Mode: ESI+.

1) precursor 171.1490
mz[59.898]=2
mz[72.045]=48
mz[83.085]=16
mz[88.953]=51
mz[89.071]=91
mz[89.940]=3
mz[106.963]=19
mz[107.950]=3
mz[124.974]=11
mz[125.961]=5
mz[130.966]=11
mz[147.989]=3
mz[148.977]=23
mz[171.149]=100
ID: Likely formula C9H18N2O ([M+H]+, ion C9H19N2O+). Estimated probability 0.86. RT = 407 s.
Candidates for C9H18N2O [M+H]+, with the chance of each: 0.31 3-Cyclohexyl-1,1-dimethylurea, CN(C)C(=O)NC1CCCCC1 | 0.04 1-Cyclohexyl-3-ethylurea, CCNC(=O)NC1CCCCC1 | 0.65 none of these
Peak formulas, by exact mass: m/z 171.149 C9H19N2O+ (precursor) | m/z 89.071 C3H9N2O+ (loss of C6H10) | m/z 83.085 C6H11+ (loss of C3H8N2O) | m/z 72.045 C3H6NO+ (loss of C6H13N)

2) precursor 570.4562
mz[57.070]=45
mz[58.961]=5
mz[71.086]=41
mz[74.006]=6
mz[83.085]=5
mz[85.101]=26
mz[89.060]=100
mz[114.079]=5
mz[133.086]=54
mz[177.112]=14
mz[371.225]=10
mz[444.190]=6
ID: [M+NH4]+ of C29H60O9; a weak lead is CCCCCCCCCCCCCOCCOCCOCCOCCOCCOCCOCCOCCO or something close to it. Class: Organooxygen compounds. Estimated probability 0.54. RT = 408 s.
Candidates for C29H60O9 [M+NH4]+, with the chance of each: 0.54 CCCCCCCCCCCCCOCCOCCOCCOCCOCCOCCOCCOCCO | 0.05 CC(C)CCCCCCCCCCOCCOCCOCCOCCOCCOCCOCCOCCO | 0.04 CCCCCCCCCCCC(C)OCCOCCOCCOCCOCCOCCOCCOCCO | 0.37 none of these
Peak formulas, by exact mass: m/z 371.225 C16H35O9+ (loss of C13H29N) | m/z 177.112 C8H17O4+ | m/z 133.086 C6H13O3+ | m/z 89.060 C4H9O2+ | m/z 85.101 C6H13+ | m/z 83.085 C6H11+ | m/z 71.086 C5H11+ | m/z 57.070 C4H9+

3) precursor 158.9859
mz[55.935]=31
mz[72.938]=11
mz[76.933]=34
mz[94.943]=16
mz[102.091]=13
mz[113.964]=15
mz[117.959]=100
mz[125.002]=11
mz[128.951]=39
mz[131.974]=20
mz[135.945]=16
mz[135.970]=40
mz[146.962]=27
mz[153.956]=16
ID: Reads as inorganic or metal-containing ion. Estimated probability 0.80. RT = 409 s

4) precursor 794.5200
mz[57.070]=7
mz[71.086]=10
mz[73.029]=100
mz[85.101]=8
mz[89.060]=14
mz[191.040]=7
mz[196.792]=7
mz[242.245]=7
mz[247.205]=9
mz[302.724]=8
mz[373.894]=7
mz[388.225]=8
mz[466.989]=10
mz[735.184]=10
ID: Likely formula C40H72O14 ([M+NH4]+, ion C40H76NO14+). Estimated probability 0.77. RT = 426 s.
Candidates for C40H72O14 [M+NH4]+, with the chance of each: 0.12 CCCCCCCCCc1ccc(OCCOCCOCCOCCOCCOCCOCCOCCOCCOCCOCCOCC(=O)OC)cc1 | 0.10 CCCCCCCCCc1ccc(OCCOCCOCCOCCOCCOCCOCCOCCOCCOCCOCCOCCC(=O)O)cc1 | 0.06 CCCCCCCCCc1ccc(OCCOCCOCCOCCOCCOCCOCCOCCOCCOCCOCCOCCOC=O)cc1 (in silico) | 0.72 none of these
Peak formulas, by exact mass: m/z 388.225 C26H30NO2+ | m/z 247.205 C17H27O+ | m/z 89.060 C4H9O2+ | m/z 85.101 C6H13+ | m/z 73.029 C3H5O2+ | m/z 71.086 C5H11+ | m/z 57.070 C4H9+

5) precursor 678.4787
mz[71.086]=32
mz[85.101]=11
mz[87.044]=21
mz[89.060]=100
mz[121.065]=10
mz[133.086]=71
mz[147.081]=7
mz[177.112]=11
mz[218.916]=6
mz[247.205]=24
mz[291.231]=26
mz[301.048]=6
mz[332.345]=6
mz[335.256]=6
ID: [M+NH4]+ of C35H64O11; a weak lead is CC(C)CCCCCCc1ccc(OCCOCCOCCOCCOCCOCCOCCOCCOCCOCCO)cc1 or something close to it. Class: Phenol ethers. Estimated probability 0.52. RT = 402 s.
Candidates for C35H64O11 [M+NH4]+, with the chance of each: 0.29 CCCCCCCCCc1ccc(OCCOCCOCCOCCOCCOCCOCCOCCOCCOCCO)cc1 | 0.14 CCCCCCC(C)(C)c1ccc(OCCOCCOCCOCCOCCOCCOCCOCCOCCOCCO)cc1 | 0.06 CC(C)C(C)CC(C)(C)c1ccc(OCCOCCOCCOCCOCCOCCOCCOCCOCCOCCO)cc1 | 0.03 CC(C)CCCCCCc1ccc(OCCOCCOCCOCCOCCOCCOCCOCCOCCOCCO)cc1 | 0.48 none of these
Peak formulas, by exact mass: m/z 335.256 C21H35O3+ | m/z 291.231 C19H31O2+ | m/z 247.205 C17H27O+ | m/z 177.112 C8H17O4+ | m/z 147.081 C10H11O+ | m/z 133.086 C6H13O3+ | m/z 121.065 C8H9O+ | m/z 89.060 C4H9O2+ | m/z 87.044 C4H7O2+ | m/z 85.101 C6H13+ | m/z 71.086 C5H11+

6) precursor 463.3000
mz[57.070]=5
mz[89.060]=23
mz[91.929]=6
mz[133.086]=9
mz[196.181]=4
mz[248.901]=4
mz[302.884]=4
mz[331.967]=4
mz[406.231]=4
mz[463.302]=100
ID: Likely formula C25H44O6 ([M+Na]+, ion C25H44NaO6+). This ion alone may not settle the call. Estimated probability 0.72. RT = 408 s.
Peak formulas, by exact mass: m/z 463.302 C25H44NaO6+ (precursor) | m/z 57.070 C4H9+

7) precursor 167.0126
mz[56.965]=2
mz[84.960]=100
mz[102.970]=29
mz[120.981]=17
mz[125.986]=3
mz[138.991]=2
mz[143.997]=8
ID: Reads as inorganic or metal-containing ion. Estimated probability 0.80. RT = 417 s

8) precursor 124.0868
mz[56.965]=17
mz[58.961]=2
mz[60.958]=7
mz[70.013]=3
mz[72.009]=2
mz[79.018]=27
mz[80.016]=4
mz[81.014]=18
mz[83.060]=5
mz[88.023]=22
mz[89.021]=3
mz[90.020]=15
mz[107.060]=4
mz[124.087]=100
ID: Ion formula probably C6H10N3+. RT = 427 s

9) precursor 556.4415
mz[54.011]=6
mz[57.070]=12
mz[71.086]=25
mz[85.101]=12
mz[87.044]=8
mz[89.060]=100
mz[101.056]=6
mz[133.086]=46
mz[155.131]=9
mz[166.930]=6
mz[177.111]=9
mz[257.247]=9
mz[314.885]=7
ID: Likely Octaethylene glycol monododecyl ether, CCCCCCCCCCCCOCCOCCOCCOCCOCCOCCOCCOCCO or a close isomer (C28H58O9, [M+NH4]+). Class: Organooxygen compounds. Estimated probability 0.73. RT = 417 s.
Candidates for C28H58O9 [M+NH4]+, with the chance of each: 0.73 Octaethylene glycol monododecyl ether, CCCCCCCCCCCCOCCOCCOCCOCCOCCOCCOCCOCCO | 0.27 none of these
Peak formulas, by exact mass: m/z 257.247 C16H33O2+ | m/z 177.111 C8H17O4+ | m/z 133.086 C6H13O3+ | m/z 89.060 C4H9O2+ | m/z 87.044 C4H7O2+ | m/z 85.101 C6H13+ | m/z 71.086 C5H11+ | m/z 57.070 C4H9+

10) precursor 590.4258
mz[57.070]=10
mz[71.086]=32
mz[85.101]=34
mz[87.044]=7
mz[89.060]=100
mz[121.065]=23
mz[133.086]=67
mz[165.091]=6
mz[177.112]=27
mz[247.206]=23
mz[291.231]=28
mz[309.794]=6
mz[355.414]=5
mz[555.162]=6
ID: [M+NH4]+ of C31H56O9; a weak lead is CCCCCCCCCc1ccc(OCCOCCOCCOCCOCCOCCOCCOCCO)cc1 or something close to it. Class: Phenol ethers. Estimated probability 0.53. RT = 403 s.
Candidates for C31H56O9 [M+NH4]+, with the chance of each: 0.42 CCCCCCCCCc1ccc(OCCOCCOCCOCCOCCOCCOCCOCCO)cc1 | 0.07 CCCCCCC(C)(C)c1ccc(OCCOCCOCCOCCOCCOCCOCCOCCO)cc1 | 0.03 CCC(C)CCC(CC)c1ccc(OCCOCCOCCOCCOCCOCCOCCOCCO)cc1 | 0.48 none of these
Peak formulas, by exact mass: m/z 291.231 C19H31O2+ | m/z 247.206 C17H27O+ | m/z 165.091 C10H13O2+ | m/z 121.065 C8H9O+ | m/z 87.044 C4H7O2+ | m/z 85.101 C6H13+ | m/z 71.086 C5H11+ | m/z 57.070 C4H9+

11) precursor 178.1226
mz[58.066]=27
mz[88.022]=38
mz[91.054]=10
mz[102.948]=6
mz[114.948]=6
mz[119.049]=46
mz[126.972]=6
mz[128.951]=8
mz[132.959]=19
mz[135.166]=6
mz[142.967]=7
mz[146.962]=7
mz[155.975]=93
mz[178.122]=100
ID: Ion formula probably C11H16NO+. The call may need more than this one scan. RT = 419 s

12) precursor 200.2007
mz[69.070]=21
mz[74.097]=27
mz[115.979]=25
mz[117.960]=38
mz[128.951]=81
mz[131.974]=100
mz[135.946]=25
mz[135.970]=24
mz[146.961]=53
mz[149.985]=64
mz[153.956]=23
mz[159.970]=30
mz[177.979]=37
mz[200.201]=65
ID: By mass alone: 74.097 C4H12N+, 69.070 C5H9+. RT = 418 s

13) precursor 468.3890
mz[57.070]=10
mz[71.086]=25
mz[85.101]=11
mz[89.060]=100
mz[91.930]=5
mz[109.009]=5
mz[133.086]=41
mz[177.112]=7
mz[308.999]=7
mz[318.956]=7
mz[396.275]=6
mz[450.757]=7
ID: [M+NH4]+ of C24H50O7; a weak lead is Hexaethylene glycol monododecyl ether, CCCCCCCCCCCCOCCOCCOCCOCCOCCOCCO or something close to it. Class: Organooxygen compounds. Estimated probability 0.53. RT = 419 s.
Candidates for C24H50O7 [M+NH4]+, with the chance of each: 0.53 Hexaethylene glycol monododecyl ether, CCCCCCCCCCCCOCCOCCOCCOCCOCCOCCO | 0.47 none of these
Peak formulas, by exact mass: m/z 85.101 C6H13+ | m/z 71.086 C5H11+ | m/z 57.070 C4H9+

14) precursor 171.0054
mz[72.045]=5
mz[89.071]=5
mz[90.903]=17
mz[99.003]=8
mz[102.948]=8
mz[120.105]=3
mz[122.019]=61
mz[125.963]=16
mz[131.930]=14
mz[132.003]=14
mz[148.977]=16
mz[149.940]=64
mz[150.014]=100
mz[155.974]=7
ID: Ion formula probably C8H4NaO3+. This ion alone may not settle the call. Some main peaks are unassigned, so the spectrum may be mixed. RT = 425 s

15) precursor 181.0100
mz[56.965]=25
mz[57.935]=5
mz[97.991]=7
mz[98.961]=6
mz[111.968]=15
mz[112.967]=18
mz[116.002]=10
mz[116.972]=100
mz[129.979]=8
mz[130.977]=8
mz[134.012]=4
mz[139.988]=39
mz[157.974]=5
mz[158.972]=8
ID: Reads as inorganic or metal-containing ion. Estimated probability 0.80. RT = 419 s

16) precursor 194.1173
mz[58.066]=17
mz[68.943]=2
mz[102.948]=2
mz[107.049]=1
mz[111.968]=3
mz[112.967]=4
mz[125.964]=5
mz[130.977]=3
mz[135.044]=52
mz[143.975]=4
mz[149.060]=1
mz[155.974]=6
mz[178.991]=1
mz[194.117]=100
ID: Ion formula C11H16NO2+; adduct and structure open. A better scan would help confirm this. Estimated probability 0.95. RT = 418 s.
Peak formulas, by exact mass: m/z 194.117 C11H16NO2+ (precursor) | m/z 135.044 C8H7O2+ (loss of C3H9N) | m/z 58.066 C3H8N+ (loss of C8H8O2)

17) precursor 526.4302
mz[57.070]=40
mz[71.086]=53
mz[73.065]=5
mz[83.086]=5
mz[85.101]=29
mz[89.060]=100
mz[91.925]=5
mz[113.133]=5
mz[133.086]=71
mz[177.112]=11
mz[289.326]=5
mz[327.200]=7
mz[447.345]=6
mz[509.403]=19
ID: [M+NH4]+ of C27H56O8; a weak lead is CCCCCCCCCCCCCOCCOCCOCCOCCOCCOCCOCCO or something close to it. Estimated probability 0.69. RT = 408 s.
Candidates for C27H56O8 [M+NH4]+, with the chance of each: 0.69 CCCCCCCCCCCCCOCCOCCOCCOCCOCCOCCOCCO | 0.04 CC(C)CCCCCCCCCCOCCOCCOCCOCCOCCOCCOCCO | 0.27 none of these
Peak formulas, by exact mass: m/z 509.403 C27H57O8+ (loss of NH3) | m/z 327.200 C14H31O8+ (loss of C13H29N) | m/z 113.133 C8H17+ | m/z 85.101 C6H13+ | m/z 83.086 C6H11+ | m/z 73.065 C4H9O+ | m/z 71.086 C5H11+ | m/z 57.070 C4H9+

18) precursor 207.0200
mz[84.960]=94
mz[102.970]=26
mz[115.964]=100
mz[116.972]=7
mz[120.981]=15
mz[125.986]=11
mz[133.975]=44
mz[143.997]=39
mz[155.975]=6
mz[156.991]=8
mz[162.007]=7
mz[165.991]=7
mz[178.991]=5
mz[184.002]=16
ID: Reads as inorganic or metal-containing ion. Estimated probability 0.80. RT = 423 s

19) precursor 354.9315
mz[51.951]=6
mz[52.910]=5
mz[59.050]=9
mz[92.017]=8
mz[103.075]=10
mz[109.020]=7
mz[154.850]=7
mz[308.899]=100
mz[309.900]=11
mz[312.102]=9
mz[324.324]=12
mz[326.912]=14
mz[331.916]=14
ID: Reads as inorganic or metal-containing ion. Estimated probability 0.80. RT = 402 s

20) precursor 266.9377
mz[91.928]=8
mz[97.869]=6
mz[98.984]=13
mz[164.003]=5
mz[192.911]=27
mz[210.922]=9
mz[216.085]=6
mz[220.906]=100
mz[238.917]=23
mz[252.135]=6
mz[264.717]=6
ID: Reads as inorganic or metal-containing ion. Estimated probability 0.80. RT = 410 s

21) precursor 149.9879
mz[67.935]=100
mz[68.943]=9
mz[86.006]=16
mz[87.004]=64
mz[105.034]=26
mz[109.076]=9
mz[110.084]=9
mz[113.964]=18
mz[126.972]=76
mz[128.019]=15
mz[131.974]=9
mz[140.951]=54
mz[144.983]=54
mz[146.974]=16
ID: Reads as inorganic or metal-containing ion. Estimated probability 0.80. RT = 423 s

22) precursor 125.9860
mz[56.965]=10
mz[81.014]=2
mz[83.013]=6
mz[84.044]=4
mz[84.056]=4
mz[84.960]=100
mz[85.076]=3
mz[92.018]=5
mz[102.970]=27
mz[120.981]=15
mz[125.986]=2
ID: Probably not a sample metabolite as such: calcium adduct ion, CaC3H4NO2+. Estimated probability 0.65. RT = 409 s

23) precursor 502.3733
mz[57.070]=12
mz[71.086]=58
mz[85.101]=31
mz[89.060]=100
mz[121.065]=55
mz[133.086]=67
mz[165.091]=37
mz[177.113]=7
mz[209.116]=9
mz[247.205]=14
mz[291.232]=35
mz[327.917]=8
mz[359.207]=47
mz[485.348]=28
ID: [M+NH4]+ of C27H48O7; a weak lead is CCCCCCCCCc1ccc(OCCOCCOCCOCCOCCOCCO)cc1 or something close to it. Class: Benzene and substituted derivatives. Estimated probability 0.51. RT = 404 s.
Candidates for C27H48O7 [M+NH4]+, with the chance of each: 0.21 CCCCCCC(C)(C)c1ccc(OCCOCCOCCOCCOCCOCCO)cc1 | 0.14 CCCCCCCCCc1ccc(OCCOCCOCCOCCOCCOCCO)cc1 | 0.65 none of these
Peak formulas, by exact mass: m/z 485.348 C27H49O7+ (loss of NH3) | m/z 359.207 C18H31O7+ (loss of C9H21N) | m/z 247.205 C17H27O+ | m/z 209.116 C12H17O3+ | m/z 165.091 C10H13O2+ | m/z 121.065 C8H9O+ | m/z 85.101 C6H13+ | m/z 71.086 C5H11+ | m/z 57.070 C4H9+

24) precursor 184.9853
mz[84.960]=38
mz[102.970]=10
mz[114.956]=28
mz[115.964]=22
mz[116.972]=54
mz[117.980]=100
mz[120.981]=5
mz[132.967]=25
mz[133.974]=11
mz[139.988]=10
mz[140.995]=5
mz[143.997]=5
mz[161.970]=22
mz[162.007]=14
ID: Reads as inorganic or metal-containing ion. Estimated probability 0.80. RT = 424 s

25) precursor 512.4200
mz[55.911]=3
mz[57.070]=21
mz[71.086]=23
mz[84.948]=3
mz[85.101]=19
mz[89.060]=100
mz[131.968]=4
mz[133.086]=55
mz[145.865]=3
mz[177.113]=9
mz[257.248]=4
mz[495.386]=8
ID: [M+NH4]+ of C26H54O8; a weak lead is Dodecylheptaglycol, CCCCCCCCCCCCOCCOCCOCCOCCOCCOCCOCCO or something close to it. Class: Organooxygen compounds. Estimated probability 0.52. RT = 417 s.
Candidates for C26H54O8 [M+NH4]+, with the chance of each: 0.52 Dodecylheptaglycol, CCCCCCCCCCCCOCCOCCOCCOCCOCCOCCOCCO | 0.48 none of these
Peak formulas, by exact mass: m/z 495.386 C26H55O8+ (loss of NH3) | m/z 177.113 C8H17O4+ | m/z 133.086 C6H13O3+ | m/z 89.060 C4H9O2+ | m/z 85.101 C6H13+ | m/z 71.086 C5H11+ | m/z 57.070 C4H9+

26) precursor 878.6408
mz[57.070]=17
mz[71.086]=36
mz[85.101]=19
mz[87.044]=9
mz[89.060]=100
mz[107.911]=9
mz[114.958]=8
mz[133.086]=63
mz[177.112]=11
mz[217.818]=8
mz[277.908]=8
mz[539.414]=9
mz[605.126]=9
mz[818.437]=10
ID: [M+NH4]+ of C43H88O16; a weak lead is CCCCCCCCCCCCCOCCOCCOCCOCCOCCOCCOCCOCCOCCOCCOCCOCCOCCOCCOCCO or something close to it. Estimated probability 0.51. RT = 416 s.
Candidates for C43H88O16 [M+NH4]+, with the chance of each: 0.28 CCCCCCCCCCCCCOCCOCCOCCOCCOCCOCCOCCOCCOCCOCCOCCOCCOCCOCCOCCO | 0.07 CC(C)CCCCCCCCCCOCCOCCOCCOCCOCCOCCOCCOCCOCCOCCOCCOCCOCCOCCOCCO | 0.65 none of these
Peak formulas, by exact mass: m/z 539.414 C28H59O9+ | m/z 177.112 C8H17O4+ | m/z 133.086 C6H13O3+ | m/z 89.060 C4H9O2+ | m/z 87.044 C4H7O2+ | m/z 85.101 C6H13+ | m/z 71.086 C5H11+ | m/z 57.070 C4H9+

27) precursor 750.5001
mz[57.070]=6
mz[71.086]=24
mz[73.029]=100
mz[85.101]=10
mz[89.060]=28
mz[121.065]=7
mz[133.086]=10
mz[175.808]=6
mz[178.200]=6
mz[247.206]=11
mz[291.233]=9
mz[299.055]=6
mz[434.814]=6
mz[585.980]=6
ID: Likely formula C38H68O13 ([M+NH4]+, ion C38H72NO13+). Class: Phenol ethers. Estimated probability 0.84. RT = 427 s.
Candidates for C38H68O13 [M+NH4]+, with the chance of each: 0.13 CCCCCCCCCc1ccc(OCCOCCOCCOCCOCCOCCOCCOCCOCCOCCOCCC(=O)O)cc1 | 0.10 CCCCCCCCCc1ccc(OCCOCCOCCOCCOCCOCCOCCOCCOCCOCCOCC(=O)OC)cc1 | 0.10 CCCCCCCCCc1ccc(OCCOCCOCCOCCOCCOCCOCCOCCOCCOCCOCCOC=O)cc1 (in silico) | 0.67 none of these
Peak formulas, by exact mass: m/z 299.055 C16H11O6+ | m/z 291.233 C19H31O2+ | m/z 247.206 C17H27O+ | m/z 133.086 C6H13O3+ | m/z 121.065 C8H9O+ | m/z 89.060 C4H9O2+ | m/z 85.101 C6H13+ | m/z 73.029 C3H5O2+ | m/z 71.086 C5H11+ | m/z 57.070 C4H9+

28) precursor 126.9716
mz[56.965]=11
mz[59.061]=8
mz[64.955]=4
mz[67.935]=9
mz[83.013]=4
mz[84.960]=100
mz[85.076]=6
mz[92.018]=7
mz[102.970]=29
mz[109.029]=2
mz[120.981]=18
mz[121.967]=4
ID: Reads as inorganic or metal-containing ion. Estimated probability 0.80. RT = 427 s

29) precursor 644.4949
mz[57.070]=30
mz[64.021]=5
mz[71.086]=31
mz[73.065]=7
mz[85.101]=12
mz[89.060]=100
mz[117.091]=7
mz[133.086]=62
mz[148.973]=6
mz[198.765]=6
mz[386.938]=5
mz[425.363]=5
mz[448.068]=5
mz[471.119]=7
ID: [M+NH4]+ of C32H66O11; a weak lead is CCCCCCCCCCCCOCCOCCOCCOCCOCCOCCOCCOCCOCCOCCO or something close to it. Class: Organooxygen compounds. Estimated probability 0.51. RT = 414 s.
Candidates for C32H66O11 [M+NH4]+, with the chance of each: 0.51 CCCCCCCCCCCCOCCOCCOCCOCCOCCOCCOCCOCCOCCOCCO | 0.49 none of these
Peak formulas, by exact mass: m/z 133.086 C6H13O3+ | m/z 117.091 C6H13O2+ | m/z 89.060 C4H9O2+ | m/z 85.101 C6H13+ | m/z 73.065 C4H9O+ | m/z 71.086 C5H11+ | m/z 57.070 C4H9+

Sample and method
Source: Homo sapiens
Instrument: Q Exactive
Sample metadata: extract: 80% methanol; time: 16:00 h; material: saliva
Data set: SEED - Saliva Dataset
Keywords: saliva, human, SEED
Accession: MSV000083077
